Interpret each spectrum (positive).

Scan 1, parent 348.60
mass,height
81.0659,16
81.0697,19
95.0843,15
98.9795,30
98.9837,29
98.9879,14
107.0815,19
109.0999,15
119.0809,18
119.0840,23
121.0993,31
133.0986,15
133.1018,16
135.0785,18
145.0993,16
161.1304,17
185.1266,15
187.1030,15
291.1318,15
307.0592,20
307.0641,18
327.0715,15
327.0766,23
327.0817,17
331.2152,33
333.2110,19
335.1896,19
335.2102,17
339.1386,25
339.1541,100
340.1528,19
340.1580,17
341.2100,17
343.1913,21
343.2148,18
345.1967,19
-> Small ions: 107.0815 C3H11N2O2+, 81.0697 C6H9+. No confident formula. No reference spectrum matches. It comes off at 745 s.

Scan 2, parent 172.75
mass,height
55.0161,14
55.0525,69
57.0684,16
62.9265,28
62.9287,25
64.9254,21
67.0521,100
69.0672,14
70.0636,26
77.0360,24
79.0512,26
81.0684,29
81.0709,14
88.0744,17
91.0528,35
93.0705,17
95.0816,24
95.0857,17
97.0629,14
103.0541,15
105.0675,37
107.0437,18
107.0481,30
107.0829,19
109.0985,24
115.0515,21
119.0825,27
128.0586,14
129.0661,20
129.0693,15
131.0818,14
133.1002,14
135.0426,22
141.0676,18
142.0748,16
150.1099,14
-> No confident formula. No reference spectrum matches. It comes off at 745 s.

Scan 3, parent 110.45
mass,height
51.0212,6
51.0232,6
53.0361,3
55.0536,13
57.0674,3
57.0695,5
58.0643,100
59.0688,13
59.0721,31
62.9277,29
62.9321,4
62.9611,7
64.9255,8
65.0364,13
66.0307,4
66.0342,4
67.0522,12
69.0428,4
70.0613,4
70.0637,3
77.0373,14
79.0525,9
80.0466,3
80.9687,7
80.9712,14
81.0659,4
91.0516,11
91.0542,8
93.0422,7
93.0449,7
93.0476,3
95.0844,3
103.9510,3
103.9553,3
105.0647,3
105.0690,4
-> No confident formula. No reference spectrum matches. It comes off at 746 s.

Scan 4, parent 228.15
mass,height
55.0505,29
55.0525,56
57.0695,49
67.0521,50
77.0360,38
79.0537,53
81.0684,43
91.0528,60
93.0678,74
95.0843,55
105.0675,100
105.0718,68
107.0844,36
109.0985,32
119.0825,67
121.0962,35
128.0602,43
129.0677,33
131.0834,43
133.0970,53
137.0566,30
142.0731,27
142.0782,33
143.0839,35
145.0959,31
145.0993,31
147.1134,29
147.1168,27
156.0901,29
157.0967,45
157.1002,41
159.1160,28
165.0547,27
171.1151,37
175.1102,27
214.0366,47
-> Small ions: 147.1168 C11H15+, 57.0695 C4H9+. No confident formula. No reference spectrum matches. It comes off at 746 s.

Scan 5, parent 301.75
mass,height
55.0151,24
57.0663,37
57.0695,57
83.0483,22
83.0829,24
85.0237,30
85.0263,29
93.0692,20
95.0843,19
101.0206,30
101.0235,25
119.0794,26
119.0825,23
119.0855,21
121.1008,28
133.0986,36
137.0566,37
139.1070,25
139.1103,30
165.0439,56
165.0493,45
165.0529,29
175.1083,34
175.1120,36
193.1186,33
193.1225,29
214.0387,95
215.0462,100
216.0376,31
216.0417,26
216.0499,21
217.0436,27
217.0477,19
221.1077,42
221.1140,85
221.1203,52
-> Small ions: 101.0235 C4H5O3+, 57.0695 C4H9+. No confident formula. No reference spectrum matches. It comes off at 746 s.

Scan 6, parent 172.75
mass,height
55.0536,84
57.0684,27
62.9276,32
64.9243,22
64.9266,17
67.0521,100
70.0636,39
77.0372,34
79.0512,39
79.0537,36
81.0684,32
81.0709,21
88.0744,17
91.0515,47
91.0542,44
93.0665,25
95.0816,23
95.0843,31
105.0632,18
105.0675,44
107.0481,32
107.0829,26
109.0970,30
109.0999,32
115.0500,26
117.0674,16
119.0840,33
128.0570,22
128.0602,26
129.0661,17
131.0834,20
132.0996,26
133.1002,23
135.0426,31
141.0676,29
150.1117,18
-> No confident formula. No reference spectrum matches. It comes off at 746 s.

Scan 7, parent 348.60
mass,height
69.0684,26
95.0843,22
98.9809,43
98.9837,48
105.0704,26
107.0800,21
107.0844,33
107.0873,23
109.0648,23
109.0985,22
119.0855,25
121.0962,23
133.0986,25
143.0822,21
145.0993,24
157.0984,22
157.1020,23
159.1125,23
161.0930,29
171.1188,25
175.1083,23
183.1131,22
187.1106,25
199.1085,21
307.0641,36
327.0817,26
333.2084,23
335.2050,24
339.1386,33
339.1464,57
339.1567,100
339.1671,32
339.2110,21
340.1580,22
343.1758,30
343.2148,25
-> Small ions: 119.0855 C9H11+, 109.0648 C7H9O+, 105.0704 C8H9+. No confident formula. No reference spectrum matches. It comes off at 746 s.

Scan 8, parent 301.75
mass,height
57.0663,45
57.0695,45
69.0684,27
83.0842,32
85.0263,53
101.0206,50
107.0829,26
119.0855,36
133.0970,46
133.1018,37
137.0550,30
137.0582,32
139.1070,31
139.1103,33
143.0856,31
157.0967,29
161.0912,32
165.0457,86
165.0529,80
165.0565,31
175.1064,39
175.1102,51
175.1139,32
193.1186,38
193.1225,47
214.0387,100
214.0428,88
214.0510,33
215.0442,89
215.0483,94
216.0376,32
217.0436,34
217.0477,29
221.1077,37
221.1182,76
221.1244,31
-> Small ions: 57.0695 C4H9+. No confident formula. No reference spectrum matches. It comes off at 745 s.

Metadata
Source given for the study: Water
Study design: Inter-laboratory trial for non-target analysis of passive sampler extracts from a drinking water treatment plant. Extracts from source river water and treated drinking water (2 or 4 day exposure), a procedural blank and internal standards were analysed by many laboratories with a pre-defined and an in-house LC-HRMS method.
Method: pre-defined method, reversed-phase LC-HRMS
Material: river water passive sampler extract
